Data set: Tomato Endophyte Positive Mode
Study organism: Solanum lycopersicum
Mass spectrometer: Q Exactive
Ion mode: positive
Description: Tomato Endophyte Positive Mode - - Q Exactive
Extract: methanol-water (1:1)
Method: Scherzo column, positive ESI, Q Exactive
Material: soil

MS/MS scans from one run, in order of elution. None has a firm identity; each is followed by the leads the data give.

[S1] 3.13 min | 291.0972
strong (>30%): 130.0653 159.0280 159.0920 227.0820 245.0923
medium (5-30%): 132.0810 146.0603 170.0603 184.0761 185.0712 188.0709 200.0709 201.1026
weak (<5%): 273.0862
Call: [M+H]+ of C14H14N2O5; best candidate, uncertain: Malonyltryptophan, O=C(O)CC(=O)NC(Cc1c[nH]c2ccccc12)C(=O)O. This scan alone may not settle the call. Estimated probability 0.54.
Candidates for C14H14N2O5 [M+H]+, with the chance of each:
- Malonyltryptophan, O=C(O)CC(=O)NC(Cc1c[nH]c2ccccc12)C(=O)O, p=54%
- not listed, p=46%
Peak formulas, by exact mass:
- m/z 130.0653 C9H8N+ (loss of C5H7NO5)
- m/z 132.0810 C9H10N+ (loss of C5H5NO5)
- m/z 146.0603 C9H8NO+ (loss of C5H7NO4)
- m/z 159.0280 C6H7O5+ (loss of C8H8N2)
- m/z 159.0920 C10H11N2+ (loss of C4H4O5)
- m/z 170.0603 C11H8NO+ (loss of C3H7NO4)
- m/z 184.0761 C12H10NO+ (loss of C2H5NO4)
- m/z 185.0712 C11H9N2O+ (loss of C3H6O4)
- m/z 188.0709 C11H10NO2+ (loss of C3H5NO3)
- m/z 200.0709 C12H10NO2+ (loss of C2H5NO3)
- m/z 201.1026 C12H13N2O+ (loss of C2H2O4)
- m/z 227.0820 C13H11N2O2+ (loss of CH2O2 + H2O)
- m/z 245.0923 C13H13N2O3+ (loss of CH2O2)
- m/z 273.0862 C14H13N2O4+ (loss of H2O)

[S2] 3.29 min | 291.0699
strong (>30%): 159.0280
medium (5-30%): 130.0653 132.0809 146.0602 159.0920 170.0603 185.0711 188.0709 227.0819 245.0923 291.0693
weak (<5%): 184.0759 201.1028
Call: [M+Na]+ of C10H12N4O5, probably Inosine, O=c1nc[nH]c2c1ncn2C1OC(CO)C(O)C1O. Class: Purine nucleosides. Another ion of the same compound would help confirm this. Estimated probability 0.85.
Peak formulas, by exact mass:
- m/z 130.0653 C9H8N+ (loss of CH4N3NaO5)
- m/z 132.0809 C9H10N+ (loss of CH2N3NaO5)
- m/z 146.0602 C9H8NO+ (loss of CH4N3NaO4)
- m/z 159.0280 C5H4N4NaO+ (loss of C5H8O4)
- m/z 159.0920 C10H11N2+ (loss of HN2NaO5)
- m/z 291.0693 C10H12N4NaO5+ precursor

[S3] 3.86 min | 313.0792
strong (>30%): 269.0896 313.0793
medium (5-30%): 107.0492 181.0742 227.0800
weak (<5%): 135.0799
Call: [M+Na]+ of C14H14N2O5; probably Malonyltryptophan, O=C(O)CC(=O)NC(Cc1c[nH]c2ccccc12)C(=O)O or a near isomer. Class: Carboxylic acids and derivatives. Estimated probability 0.78.
Candidates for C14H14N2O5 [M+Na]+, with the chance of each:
- Malonyltryptophan, O=C(O)CC(=O)NC(Cc1c[nH]c2ccccc12)C(=O)O, p=30%
- not listed, p=70%
Peak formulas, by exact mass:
- m/z 107.0492 C7H7O+
- m/z 135.0799 C9H11O+ (loss of C5H3N2NaO4)
- m/z 181.0742 C10H10N2Na+ (loss of C4H4O5)
- m/z 227.0800 C11H12N2NaO2+ (loss of C3H2O3)
- m/z 269.0896 C13H14N2NaO3+ (loss of CO2)
- m/z 313.0793 C14H14N2NaO5+ precursor

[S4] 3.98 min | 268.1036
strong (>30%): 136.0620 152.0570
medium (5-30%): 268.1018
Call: [M+H]+ of C10H13N5O4; probably Adenosine, Nc1ncnc2c1ncn2C1OC(CO)C(O)C1O or a near isomer. Estimated probability 0.83.
Candidates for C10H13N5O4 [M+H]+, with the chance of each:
- Adenosine, Nc1ncnc2c1ncn2C1OC(CO)C(O)C1O, p=41%
- not listed, p=59%
Peak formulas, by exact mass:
- m/z 136.0620 C5H6N5+ (loss of C5H8O4)
- m/z 152.0570 C5H6N5O+ (loss of C5H8O3)
- m/z 268.1018 C10H14N5O4+ precursor

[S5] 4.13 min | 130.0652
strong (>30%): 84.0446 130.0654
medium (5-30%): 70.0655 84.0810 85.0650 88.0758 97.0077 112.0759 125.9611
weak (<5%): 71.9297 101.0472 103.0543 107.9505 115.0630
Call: Tentative composition C9H8N+. May be an in-source fragment.

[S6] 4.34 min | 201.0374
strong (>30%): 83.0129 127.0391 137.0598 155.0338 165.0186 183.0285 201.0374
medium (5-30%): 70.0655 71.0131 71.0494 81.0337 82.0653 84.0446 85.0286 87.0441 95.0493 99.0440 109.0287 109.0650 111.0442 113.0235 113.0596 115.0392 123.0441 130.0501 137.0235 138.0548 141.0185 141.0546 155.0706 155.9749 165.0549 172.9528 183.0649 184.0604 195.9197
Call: Ion C6H10NaO6+, likely [M+Na]+ of C6H10O6; structure open.

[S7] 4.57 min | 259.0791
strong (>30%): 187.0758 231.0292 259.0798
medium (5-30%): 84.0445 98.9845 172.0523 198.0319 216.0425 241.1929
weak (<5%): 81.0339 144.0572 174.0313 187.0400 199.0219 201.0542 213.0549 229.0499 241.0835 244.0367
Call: By mass alone: 84.0445 C4H6NO+, 81.0339 C5H5O+. Often a marker: 84.0445 (glutamate or glutamine fragment); isomers are possible. No formula scored well. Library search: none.

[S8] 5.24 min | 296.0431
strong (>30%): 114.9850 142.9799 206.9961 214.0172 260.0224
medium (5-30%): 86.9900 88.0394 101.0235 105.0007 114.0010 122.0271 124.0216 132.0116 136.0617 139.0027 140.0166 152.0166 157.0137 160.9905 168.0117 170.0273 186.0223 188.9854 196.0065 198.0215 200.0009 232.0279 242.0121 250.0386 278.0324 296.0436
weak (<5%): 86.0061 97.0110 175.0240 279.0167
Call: Ion C9H14NO8S+, likely [M+H]+ of C9H13NO8S; structure open. Estimated probability 0.83.
Candidates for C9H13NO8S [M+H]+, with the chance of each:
- NC(CSC(C(=O)O)C(CC(=O)O)C(=O)O)C(=O)O (in silico), p=21%
- not listed, p=79%
Peak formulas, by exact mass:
- m/z 86.0061 C3H4NS+
- m/z 86.9900 C3H3OS+
- m/z 88.0394 C3H6NO2+
- m/z 97.0110 C5H5S+ (loss of C4H9NO8)
- m/z 101.0235 C4H5O3+ (loss of C5H9NO5S)
- m/z 105.0007 C3H5O2S+ (loss of C6H9NO6)
- m/z 114.0010 C4H4NOS+ (loss of C5H10O7)
- m/z 114.9850 C4H3O2S+ (loss of C5H11NO6)
- m/z 122.0271 C3H8NO2S+ (loss of C6H6O6)
- m/z 124.0216 C6H6NS+ (loss of C3H8O8)
- m/z 132.0116 C4H6NO2S+ (loss of C5H8O6)
- m/z 140.0166 C6H6NOS+ (loss of C3H8O7)
- m/z 142.9799 C5H3O3S+ (loss of C4H11NO5)
- m/z 152.0166 C7H6NOS+ (loss of C2H8O7)
- m/z 157.0137 C6H5O5+ (loss of C3H9NO3S)
- m/z 160.9905 C5H5O4S+ (loss of C4H9NO4)
- m/z 168.0117 C7H6NO2S+ (loss of C2H8O6)
- m/z 170.0273 C7H8NO2S+ (loss of C2H6O6)
- m/z 175.0240 C6H7O6+ (loss of C3H7NO2S)
- m/z 186.0223 C7H8NO3S+ (loss of C2H6O5)
- m/z 188.9854 C6H5O5S+ (loss of C3H9NO3)
- m/z 196.0065 C8H6NO3S+ (loss of CH8O5)
- m/z 198.0215 C8H8NO3S+ (loss of CH6O5)
- m/z 200.0009 C7H6NO4S+ (loss of C2H8O4)
- m/z 206.9961 C6H7O6S+ (loss of C3H7NO2)
- m/z 214.0172 C8H8NO4S+ (loss of CH6O4)
- m/z 232.0279 C8H10NO5S+ (loss of CH2O2 + H2O)
- m/z 242.0121 C9H8NO5S+ (loss of 3 H2O)
- m/z 250.0386 C8H12NO6S+ (loss of CH2O2)
- m/z 260.0224 C9H10NO6S+ (loss of 2 H2O)
- m/z 278.0324 C9H12NO7S+ (loss of H2O)
- m/z 279.0167 C9H11O8S+ (loss of NH3)
- m/z 296.0436 C9H14NO8S+ precursor

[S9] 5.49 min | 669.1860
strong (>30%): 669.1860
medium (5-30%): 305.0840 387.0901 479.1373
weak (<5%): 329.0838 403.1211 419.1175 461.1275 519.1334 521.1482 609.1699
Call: Ion C24H38NaO20+, likely [M+Na]+ of C24H38O20; structure open. Class: Organooxygen compounds. Estimated probability 0.84.
Peak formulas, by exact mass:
- m/z 305.0840 C10H18NaO9+
- m/z 329.0838 C12H18NaO9+
- m/z 387.0901 C14H20NaO11+
- m/z 403.1211 C15H24NaO11+
- m/z 461.1275 C17H26NaO13+
- m/z 479.1373 C17H28NaO14+ (loss of C7H10O6)
- m/z 521.1482 C19H30NaO15+ (loss of C5H8O5)
- m/z 669.1860 C24H38NaO20+ precursor

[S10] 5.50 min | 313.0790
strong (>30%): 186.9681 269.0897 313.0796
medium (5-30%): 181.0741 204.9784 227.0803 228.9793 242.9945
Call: [M+Na]+ of C14H14N2O5; best candidate, uncertain: Malonyltryptophan, O=C(O)CC(=O)NC(Cc1c[nH]c2ccccc12)C(=O)O. Another ion of the same compound would help confirm this. Estimated probability 0.50.
Peak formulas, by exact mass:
- m/z 181.0741 C10H10N2Na+ (loss of C4H4O5)
- m/z 227.0803 C11H12N2NaO2+ (loss of C3H2O3)
- m/z 269.0897 C13H14N2NaO3+ (loss of CO2)
- m/z 313.0796 C14H14N2NaO5+ precursor

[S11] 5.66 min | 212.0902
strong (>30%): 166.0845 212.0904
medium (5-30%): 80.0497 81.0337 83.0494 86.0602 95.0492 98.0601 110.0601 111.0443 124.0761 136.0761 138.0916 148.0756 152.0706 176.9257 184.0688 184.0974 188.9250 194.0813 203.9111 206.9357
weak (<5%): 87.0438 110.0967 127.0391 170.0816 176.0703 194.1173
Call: Ion C8H15NNaO4+, likely [M+Na]+ of C8H15NO4; structure open. This scan alone may not settle the call. Estimated probability 0.71.
Peak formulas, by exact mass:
- m/z 80.0497 C5H6N+ (loss of C3H9NaO4)
- m/z 81.0337 C5H5O+ (loss of C3H10NNaO3)
- m/z 83.0494 C5H7O+ (loss of C3H8NNaO3)
- m/z 86.0602 C4H8NO+ (loss of C4H7NaO3)
- m/z 87.0438 C4H7O2+ (loss of C4H8NNaO2)
- m/z 95.0492 C6H7O+ (loss of C2H8NNaO3)
- m/z 98.0601 C5H8NO+ (loss of C3H7NaO3)
- m/z 110.0601 C6H8NO+ (loss of C2H7NaO3)
- m/z 110.0967 C7H12N+ (loss of CH3NaO4)
- m/z 111.0443 C6H7O2+ (loss of C2H8NNaO2)
- m/z 124.0761 C7H10NO+ (loss of CH5NaO3)
- m/z 127.0391 C6H7O3+ (loss of C2H8NNaO)
- m/z 136.0761 C8H10NO+ (loss of H5NaO3)
- m/z 138.0916 C8H12NO+ (loss of H3NaO3)
- m/z 152.0706 C8H10NO2+ (loss of H5NaO2)
- m/z 166.0845 C7H13NNaO2+ (loss of CH2O2)
- m/z 170.0816 C8H12NO3+ (loss of H3NaO)
- m/z 212.0904 C8H15NNaO4+ precursor

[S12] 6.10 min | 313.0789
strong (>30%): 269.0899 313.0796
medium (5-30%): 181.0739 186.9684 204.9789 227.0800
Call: [M+Na]+ of C14H14N2O5; probably Malonyltryptophan, O=C(O)CC(=O)NC(Cc1c[nH]c2ccccc12)C(=O)O or a near isomer. Class: Carboxylic acids and derivatives. Estimated probability 0.78.
Candidates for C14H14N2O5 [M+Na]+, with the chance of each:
- Malonyltryptophan, O=C(O)CC(=O)NC(Cc1c[nH]c2ccccc12)C(=O)O, p=30%
- not listed, p=70%
Peak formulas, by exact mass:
- m/z 181.0739 C10H10N2Na+ (loss of C4H4O5)
- m/z 227.0800 C11H12N2NaO2+ (loss of C3H2O3)
- m/z 269.0899 C13H14N2NaO3+ (loss of CO2)
- m/z 313.0796 C14H14N2NaO5+ precursor

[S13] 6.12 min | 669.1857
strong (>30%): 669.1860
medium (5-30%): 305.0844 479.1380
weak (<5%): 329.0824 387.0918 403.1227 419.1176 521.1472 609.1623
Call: Ion C24H38NaO20+, likely [M+Na]+ of C24H38O20; structure open. Class: Organooxygen compounds. Estimated probability 0.84.
Peak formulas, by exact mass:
- m/z 305.0844 C10H18NaO9+
- m/z 329.0824 C21H13O4+
- m/z 479.1380 C17H28NaO14+ (loss of C7H10O6)
- m/z 521.1472 C19H30NaO15+ (loss of C5H8O5)
- m/z 609.1623 C22H34NaO18+ (loss of C2H4O2)
- m/z 669.1860 C24H38NaO20+ precursor

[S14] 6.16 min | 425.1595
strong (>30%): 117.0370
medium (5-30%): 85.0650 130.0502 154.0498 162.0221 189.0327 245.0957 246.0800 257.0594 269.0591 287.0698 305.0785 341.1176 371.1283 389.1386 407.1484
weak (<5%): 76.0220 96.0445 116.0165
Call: Precursor loses 2 H2O to 389.1386, C6H12O6 to 245.0957. By mass alone: 154.0498 C7H8NO3+, 130.0502 C5H8NO3+, 85.0650 C5H9O+. Formula candidates: C16H29N2O9S+, score 0.37. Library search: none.

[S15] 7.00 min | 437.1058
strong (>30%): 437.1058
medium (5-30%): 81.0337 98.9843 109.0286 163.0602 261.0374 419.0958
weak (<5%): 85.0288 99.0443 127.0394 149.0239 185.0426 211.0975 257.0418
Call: Precursor loses H2O to 419.0958, C6H12O6 to 257.0418. Formula candidates: C18H22NaO11+, score 0.50; C13H26O14P+, score 0.49. If right, neutral C18H22O11, [M+Na]+. If C18H22NaO11+: fragments: 419.0958 C18H20NaO10+, 261.0374 C11H10NaO6+, 257.0418 C12H10NaO5+, 211.0975 C11H15O4+, 185.0426 C6H10NaO5+, 163.0602 C6H11O5+, 149.0239 C8H5O3+, 127.0394 C6H7O3+, 109.0286 C6H5O2+, 99.0443 C5H7O2+, 85.0288 C4H5O2+, 81.0337 C5H5O+. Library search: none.

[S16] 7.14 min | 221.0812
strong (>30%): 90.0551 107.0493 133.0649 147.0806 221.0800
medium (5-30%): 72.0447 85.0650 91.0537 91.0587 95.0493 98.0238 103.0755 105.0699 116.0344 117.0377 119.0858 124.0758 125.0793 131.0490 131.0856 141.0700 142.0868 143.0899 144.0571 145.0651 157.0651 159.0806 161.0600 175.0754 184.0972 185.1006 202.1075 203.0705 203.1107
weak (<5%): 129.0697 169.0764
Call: Ion C12H13O4+, likely [M+H]+ of C12H12O4; structure open.
